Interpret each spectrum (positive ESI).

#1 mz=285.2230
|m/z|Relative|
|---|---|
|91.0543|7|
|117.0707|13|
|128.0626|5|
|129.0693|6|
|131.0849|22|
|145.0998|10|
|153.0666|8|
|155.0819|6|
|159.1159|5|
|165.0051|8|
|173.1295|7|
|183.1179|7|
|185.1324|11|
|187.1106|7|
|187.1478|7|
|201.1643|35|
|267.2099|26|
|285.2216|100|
Tentatively the lipid FA 20:5 (C20H30O2, [M+H-H2O]+). Estimated probability 0.63. tR 9.4 min.
Annotated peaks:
  285.2216 C20H29O+ (precursor)
  267.2099 C20H27+ (loss of H2O)
  201.1643 C15H21+ (loss of C5H8O)
  187.1478 C14H19+ (loss of C6H10O)
  187.1106 C13H15O+ (loss of C7H14)
  185.1324 C14H17+
  159.1159 C12H15+
  131.0849 C10H11+
  129.0693 C10H9+
  128.0626 C10H8+•
  91.0543 C7H7+

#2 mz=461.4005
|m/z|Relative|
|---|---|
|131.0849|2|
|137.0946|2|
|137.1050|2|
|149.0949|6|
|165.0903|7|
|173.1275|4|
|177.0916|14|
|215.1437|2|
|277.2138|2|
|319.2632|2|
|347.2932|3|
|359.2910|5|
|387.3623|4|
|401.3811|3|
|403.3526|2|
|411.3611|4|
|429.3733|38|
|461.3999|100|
Likely formula C30H52O3 ([M+H]+, ion C30H53O3+). Estimated probability 0.89. tR 5.2 min.
Candidates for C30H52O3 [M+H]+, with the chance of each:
  COC12OC(C)(CCCC(C)CCCC(C)CCCC(C)C)CCC1=C(C)C(=O)C(C)=C2C: 0.23
  COCc1c(C)c(C)c(O)c2c1OC(C)(CCCC(C)CCCC(C)CCCC(C)C)CC2: 0.11
  COCc1c(C)c2c(c(C)c1O)CCC(C)(CCCC(C)CCCC(C)CCCC(C)C)O2: 0.06
  COC1Cc2c(C)c(O)c(C)c(C)c2OC1(C)CCCC(C)CCCC(C)CCCC(C)C: 0.06
  COC(C)(CCCC(C)CCCC(C)CCCC(C)C)CCC1=C(C)C(=O)C(C)=C(C)C1=O: 0.06
  other: 0.48
Annotated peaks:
  461.3999 C30H53O3+ (precursor)
  429.3733 C29H49O2+ (loss of CH4O)
  411.3611 C29H47O+ (loss of CH6O2)
  387.3623 C27H47O+ (loss of C3H6O2)
  347.2932 C23H39O2+
  319.2632 C21H35O2+
  215.1437 C15H19O+
  177.0916 C11H13O2+
  165.0903 C10H13O2+
  131.0849 C10H11+

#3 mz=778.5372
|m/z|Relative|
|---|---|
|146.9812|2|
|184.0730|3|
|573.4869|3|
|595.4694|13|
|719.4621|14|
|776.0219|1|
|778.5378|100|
Tentative composition C42H78NNaO8P+. Estimated probability 0.51. tR 5.9 min.
Annotated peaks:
  778.5378 C42H78NNaO8P+ (precursor)
  719.4621 C39H69NaO8P+ (loss of C3H9N)
  146.9812 C2H5NaO4P+

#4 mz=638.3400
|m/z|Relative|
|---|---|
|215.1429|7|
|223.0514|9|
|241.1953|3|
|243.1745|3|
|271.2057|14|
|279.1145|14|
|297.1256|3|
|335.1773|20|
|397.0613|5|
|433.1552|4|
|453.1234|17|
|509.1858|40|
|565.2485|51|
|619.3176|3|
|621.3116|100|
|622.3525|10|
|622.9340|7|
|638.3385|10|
Tentative composition C33H54NO7P2+. Estimated probability 0.59. tR 4.8 min.
Candidates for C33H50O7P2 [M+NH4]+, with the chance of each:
  CC(C)(C)c1ccc(OP2OCC3(CO2)COP(=O)(Oc2ccc(C(C)(C)C)cc2C(C)(C)C)OC3)c(C(C)(C)C)c1: 0.39
  other: 0.61
Annotated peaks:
  638.3385 C33H54NO7P2+ (precursor)
  621.3116 C33H51O7P2+ (loss of NH3)
  565.2485 C29H43O7P2+ (loss of C4H11N)
  509.1858 C25H35O7P2+
  453.1234 C21H27O7P2+
  397.0613 C17H19O7P2+
  279.1145 C15H20O3P+
  271.2057 C19H27O+
  223.0514 C11H12O3P+
  215.1429 C15H19O+

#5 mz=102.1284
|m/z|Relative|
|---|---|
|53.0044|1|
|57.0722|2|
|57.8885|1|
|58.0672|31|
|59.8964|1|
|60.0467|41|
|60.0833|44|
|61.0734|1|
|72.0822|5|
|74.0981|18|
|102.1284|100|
Tentative composition C6H16N+. Some main peaks are unassigned, so the spectrum may be mixed. tR 11.5 min.

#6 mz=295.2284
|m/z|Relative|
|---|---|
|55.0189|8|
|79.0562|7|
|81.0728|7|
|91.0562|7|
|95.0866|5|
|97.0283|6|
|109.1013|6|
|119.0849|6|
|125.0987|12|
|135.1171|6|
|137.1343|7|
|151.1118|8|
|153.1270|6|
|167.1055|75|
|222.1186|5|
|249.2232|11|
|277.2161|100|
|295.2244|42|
Composition C18H31O3+; not identified further. Estimated probability 0.99. tR 9.8 min.
Annotated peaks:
  295.2244 C18H31O3+ (precursor)
  277.2161 C18H29O2+ (loss of H2O)
  167.1055 C10H15O2+
  153.1270 C10H17O+
  151.1118 C10H15O+
  135.1171 C10H15+
  119.0849 C9H11+
  109.1013 C8H13+
  97.0283 C5H5O2+

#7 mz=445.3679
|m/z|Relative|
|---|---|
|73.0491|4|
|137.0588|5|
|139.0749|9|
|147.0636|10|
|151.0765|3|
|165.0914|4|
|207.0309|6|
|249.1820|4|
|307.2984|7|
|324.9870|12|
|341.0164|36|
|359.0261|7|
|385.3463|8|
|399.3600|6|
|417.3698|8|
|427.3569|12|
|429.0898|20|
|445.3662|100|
Reads as siloxane background ion. Estimated probability 0.95. tR 9.9 min.

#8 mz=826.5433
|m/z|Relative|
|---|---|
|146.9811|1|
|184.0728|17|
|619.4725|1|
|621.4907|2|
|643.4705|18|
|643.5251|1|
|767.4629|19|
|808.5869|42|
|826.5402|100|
Tentative composition C46H78NNaO8P+. This scan alone may not settle the call. Estimated probability 0.83. tR 5.8 min.
Annotated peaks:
  826.5402 C46H78NNaO8P+ (precursor)
  767.4629 C43H69NaO8P+ (loss of C3H9N)

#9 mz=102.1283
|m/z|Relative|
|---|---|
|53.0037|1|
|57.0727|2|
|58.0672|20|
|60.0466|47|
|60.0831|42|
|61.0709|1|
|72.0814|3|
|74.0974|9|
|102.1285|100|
Tentative composition C6H16N+. May be an in-source fragment. Some main peaks are unassigned, so the spectrum may be mixed. tR 8.8 min.

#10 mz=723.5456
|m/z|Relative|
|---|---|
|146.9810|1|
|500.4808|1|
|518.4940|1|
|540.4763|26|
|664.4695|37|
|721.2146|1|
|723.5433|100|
Tentatively the lipid SM 34:2;O2 (C39H77N2O6P, [M+Na]+). Estimated probability 0.55. tR 5.5 min.
Annotated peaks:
  723.5433 C39H77N2NaO6P+ (precursor)
  664.4695 C36H68NNaO6P+ (loss of C3H9N)

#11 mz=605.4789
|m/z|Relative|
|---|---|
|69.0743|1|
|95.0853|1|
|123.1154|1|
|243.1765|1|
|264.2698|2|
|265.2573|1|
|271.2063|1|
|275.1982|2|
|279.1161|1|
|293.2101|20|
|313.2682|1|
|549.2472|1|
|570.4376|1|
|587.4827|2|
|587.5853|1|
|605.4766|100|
Tentative composition C37H65O6+. This scan alone may not settle the call. Estimated probability 0.73. tR 8.8 min.
Annotated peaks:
  605.4766 C37H65O6+ (precursor)
  293.2101 C18H29O3+
  271.2063 C19H27O+
  95.0853 C7H11+

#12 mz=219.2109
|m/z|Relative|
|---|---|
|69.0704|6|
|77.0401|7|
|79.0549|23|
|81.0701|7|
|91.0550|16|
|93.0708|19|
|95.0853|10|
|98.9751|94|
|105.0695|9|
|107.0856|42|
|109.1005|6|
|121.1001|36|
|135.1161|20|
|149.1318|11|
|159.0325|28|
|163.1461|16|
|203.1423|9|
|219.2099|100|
Tentative composition C16H27+. Estimated probability 0.71. tR 11.0 min.
Annotated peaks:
  219.2099 C16H27+ (precursor)
  149.1318 C11H17+ (loss of C5H10)
  135.1161 C10H15+ (loss of C6H12)
  121.1001 C9H13+ (loss of C7H14)
  109.1005 C8H13+
  107.0856 C8H11+
  105.0695 C8H9+
  95.0853 C7H11+
  91.0550 C7H7+
  81.0701 C6H9+
  79.0549 C6H7+
  69.0704 C5H9+

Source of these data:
This injection: run type: pooled QC
Data set: Metabolomics Workbench ST000686 - GNPS - Lipodomics and Gestational bisphenol A (BPA) exposure
Tags: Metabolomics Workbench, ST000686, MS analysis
